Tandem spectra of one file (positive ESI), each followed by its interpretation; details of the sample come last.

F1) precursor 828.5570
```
81.0700:11 [C6H9+]
83.0858:9 [C6H11+]
85.1015:8 [C6H13+]
95.0856:16 [C7H11+]
97.1013:5 [C7H13+]
109.1013:11 [C8H13+]
123.1170:5 [C9H15+]
137.1323:2
551.5037:100 [C35H67O4+]
```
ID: Best ion formula, uncertain: C41H83NO13P+. Retention time: 305 s.

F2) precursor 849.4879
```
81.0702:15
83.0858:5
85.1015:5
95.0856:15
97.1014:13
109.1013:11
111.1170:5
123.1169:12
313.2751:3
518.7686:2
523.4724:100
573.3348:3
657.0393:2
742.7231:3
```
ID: By mass alone: 123.1169 C9H15+, 111.1170 C8H15+, 109.1013 C8H13+, 97.1014 C7H13+, 95.0856 C7H11+, 83.0858 C6H11+, 81.0702 C6H9+. Retention time: 302 s.

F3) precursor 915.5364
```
81.0702:11 [C6H9+]
83.0857:7 [C6H11+]
93.0700:5 [C7H9+]
95.0856:12 [C7H11+]
97.1012:6 [C7H13+]
98.9840:2
107.0856:3
109.1012:5 [C8H13+]
111.1169:2
121.1013:6 [C9H13+]
135.1166:5 [C10H15+]
155.0103:7 [C3H8O5P+]
291.0024:2
325.2736:100 [C20H37O3+]
339.2899:92 [C21H39O3+]
461.2673:3
```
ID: Best ion formula, uncertain: C44H85O15P2+. Retention time: 302 s.
Ranked candidates for C44H84O15P2 [M+H]+: CCCCCCCC=CCCCCCCCC(=O)OCC(O)COP(=O)(O)OCC(O)COP(=O)(O)OCC(O)COC(=O)CCCCCCCC=CCCCCCCCC (in silico), p=20% | something else, p=80%

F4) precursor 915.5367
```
81.0703:9 [C6H9+]
83.0860:10 [C6H11+]
93.0705:2
95.0860:14 [C7H11+]
97.1016:3
98.9843:2
109.1016:7 [C8H13+]
121.1019:7 [C9H13+]
135.1171:8 [C10H15+]
155.0108:7 [C3H8O5P+]
291.0018:3
325.2738:97 [C20H37O3+]
339.2900:100 [C21H39O3+]
461.2660:2
```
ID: Best ion formula, uncertain: C44H85O15P2+. Retention time: 297 s.
Ranked candidates for C44H84O15P2 [M+H]+: CCCCCCCC=CCCCCCCCC(=O)OCC(O)COP(=O)(O)OCC(O)COP(=O)(O)OCC(O)COC(=O)CCCCCCCC=CCCCCCCCC (in silico), p=20% | something else, p=80%

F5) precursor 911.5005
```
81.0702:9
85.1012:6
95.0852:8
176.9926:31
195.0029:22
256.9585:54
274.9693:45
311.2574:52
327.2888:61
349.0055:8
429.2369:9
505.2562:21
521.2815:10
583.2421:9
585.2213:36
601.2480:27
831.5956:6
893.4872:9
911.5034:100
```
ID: Mass differences fit H2O to 893.4872. By mass alone: 85.1012 C6H13+, 81.0702 C6H9+. Retention time: 298 s.

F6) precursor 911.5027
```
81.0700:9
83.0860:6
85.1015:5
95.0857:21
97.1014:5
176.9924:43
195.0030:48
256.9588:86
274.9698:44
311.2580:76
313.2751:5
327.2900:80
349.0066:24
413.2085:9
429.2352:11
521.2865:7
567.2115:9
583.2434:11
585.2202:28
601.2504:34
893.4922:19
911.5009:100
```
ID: Mass differences fit H2O to 893.4922. By mass alone: 97.1014 C7H13+, 95.0857 C7H11+, 85.1015 C6H13+, 83.0860 C6H11+, 81.0700 C6H9+. Retention time: 303 s.

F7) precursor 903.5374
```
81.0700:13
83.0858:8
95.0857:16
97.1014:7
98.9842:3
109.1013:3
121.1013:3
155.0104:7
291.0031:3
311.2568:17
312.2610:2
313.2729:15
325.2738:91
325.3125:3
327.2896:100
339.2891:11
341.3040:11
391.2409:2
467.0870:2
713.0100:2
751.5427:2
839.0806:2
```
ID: By mass alone: 97.1014 C7H13+, 95.0857 C7H11+, 83.0858 C6H11+, 81.0700 C6H9+. Retention time: 298 s.

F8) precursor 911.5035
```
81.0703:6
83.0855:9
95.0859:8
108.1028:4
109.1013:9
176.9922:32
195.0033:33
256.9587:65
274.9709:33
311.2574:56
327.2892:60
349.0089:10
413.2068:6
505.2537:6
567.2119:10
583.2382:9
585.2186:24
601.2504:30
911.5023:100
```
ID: By mass alone: 109.1013 C8H13+, 95.0859 C7H11+, 83.0855 C6H11+, 81.0703 C6H9+. Retention time: 297 s.

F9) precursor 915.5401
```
81.0702:8 [C6H9+]
83.0857:9 [C6H11+]
93.0700:5 [C7H9+]
95.0858:16 [C7H11+]
97.1012:8 [C7H13+]
98.9843:2
107.0854:4 [C8H11+]
109.1014:3
121.1012:3
135.1170:7 [C10H15+]
155.0106:7 [C3H8O5P+]
291.0011:4
325.2738:95 [C20H37O3+]
339.2902:100 [C21H39O3+]
```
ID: Best ion formula, uncertain: C44H85O15P2+. Retention time: 302 s.
Ranked candidates for C44H84O15P2 [M+H]+: CCCCCCCC=CCCCCCCCC(=O)OCC(O)COP(=O)(O)OCC(O)COP(=O)(O)OCC(O)COC(=O)CCCCCCCC=CCCCCCCCC (in silico), p=20% | something else, p=80%

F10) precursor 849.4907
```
81.0701:13 [C6H9+]
83.0858:9 [C6H11+]
85.1014:11 [C6H13+]
95.0855:14 [C7H11+]
97.1012:10 [C7H13+]
109.1011:8 [C8H13+]
111.1164:2
123.1166:4 [C9H15+]
155.0106:2
201.2542:2
285.2437:4
299.2569:2
313.2707:3
523.4724:100 [C33H63O4+]
828.3844:3
```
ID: Probably PI 32:0, C41H79O13P, as [M+K]+. Another ion of the same compound would help confirm this. Retention time: 303 s.

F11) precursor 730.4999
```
81.0699:5 [C6H9+]
83.0859:4
95.0855:6 [C7H11+]
97.1013:5 [C7H13+]
109.1012:7 [C8H13+]
117.0915:5 [C6H13O2+]
120.9662:39
164.0085:21 [C2H8NNaO4P+]
176.9921:5 [C3H7NaO5P+]
313.2746:4 [C19H37O3+]
319.2613:13
321.8495:4
415.2223:22 [C19H37NaO6P+]
429.2381:5 [C20H39NaO6P+]
449.2296:5
567.4989:24
589.4803:47 [C35H66NaO5+]
589.6227:4
607.4945:4
660.4253:3
687.4573:100 [C35H69NaO9P+]
730.5003:95 [precursor]
```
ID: C37H74NNaO9P+; most likely C37H74NO9P as [M+Na]+. No structure assigned. Likely class: Glycerophospholipids. Retention time: 301 s.

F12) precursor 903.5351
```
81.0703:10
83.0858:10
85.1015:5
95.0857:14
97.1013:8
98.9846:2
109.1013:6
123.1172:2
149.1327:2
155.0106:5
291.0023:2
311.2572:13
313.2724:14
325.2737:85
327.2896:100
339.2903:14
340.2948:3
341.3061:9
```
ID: By mass alone: 109.1013 C8H13+, 97.1013 C7H13+, 95.0857 C7H11+, 85.1015 C6H13+, 83.0858 C6H11+, 81.0703 C6H9+. Retention time: 300 s.

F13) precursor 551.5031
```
81.0701:33 [C6H9+]
83.0857:18 [C6H11+]
85.1014:24 [C6H13+]
95.0857:46 [C7H11+]
97.1014:8 [C7H13+]
109.1016:28 [C8H13+]
111.1173:4 [C8H15+]
123.1166:14 [C9H15+]
236.0386:5
551.5042:100 [precursor]
```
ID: Best ion formula, uncertain: C35H67O4+. Likely class: Glycerolipids. Retention time: 301 s.

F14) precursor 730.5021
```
81.0702:11 [C6H9+]
84.8923:3
95.0858:6 [C7H11+]
97.0650:3
115.0753:14 [C6H11O2+]
117.0913:21 [C6H13O2+]
120.9663:42
123.1167:3
135.0088:3
164.0089:27 [C2H8NNaO4P+]
175.1327:4 [C9H19O3+]
176.9922:5 [C3H7NaO5P+]
257.2476:3
313.2742:5 [C19H37O3+]
319.2618:18
415.2244:30 [C19H37NaO6P+]
433.2467:3
567.4984:24
589.4821:51 [C35H66NaO5+]
607.4886:6 [C35H68NaO6+]
687.4579:97 [C35H69NaO9P+]
730.5004:100 [precursor]
```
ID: C37H74NNaO9P+; most likely C37H74NO9P as [M+Na]+. No structure assigned. Likely class: Glycerophospholipids. Retention time: 301 s.

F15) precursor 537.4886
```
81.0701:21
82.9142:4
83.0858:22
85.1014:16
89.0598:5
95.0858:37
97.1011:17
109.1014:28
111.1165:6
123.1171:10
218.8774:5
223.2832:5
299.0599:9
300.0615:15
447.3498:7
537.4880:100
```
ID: Candidate ion formulas, none certain: C34H65O4+ 0.65. Assuming C34H65O4+: assigned ions: 123.1171 C9H15+, 111.1165 C8H15+, 109.1014 C8H13+, 97.1011 C7H13+, 95.0858 C7H11+, 85.1014 C6H13+, 83.0858 C6H11+, 81.0701 C6H9+. Retention time: 302 s.

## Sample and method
Acquired on: Q-Exactive
Study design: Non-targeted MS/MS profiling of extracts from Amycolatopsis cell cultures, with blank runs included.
Run type: blank
Method: Q-Exactive LC-MS/MS
Data set: Amycolatopsis Extracts
Repository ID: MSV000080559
